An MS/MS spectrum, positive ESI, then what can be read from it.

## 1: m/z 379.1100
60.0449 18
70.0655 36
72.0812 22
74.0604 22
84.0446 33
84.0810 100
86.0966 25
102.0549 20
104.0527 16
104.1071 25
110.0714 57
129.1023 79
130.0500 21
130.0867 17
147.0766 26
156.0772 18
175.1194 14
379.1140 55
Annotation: By mass alone: 110.0714 C5H8N3+, 84.0810 C5H10N+, 70.0655 C4H8N+. Possible markers: 110.0714 (histidine immonium), 84.0810 (lysine or pipecolate immonium), 70.0655 (proline immonium). Candidate ion formulas, none certain: C12H19N4O10+ (score 0.48, explains 96%). RT = 0.2 min

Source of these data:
Source: Mus musculus
Mass spectrometer: Q Exactive
Run details: extract: methanol-water (1:1); material: duodenum; method: reverse phase C18, positive ESI, Q Exactive
Data set: ABX 3D Mouse Plates 1-16
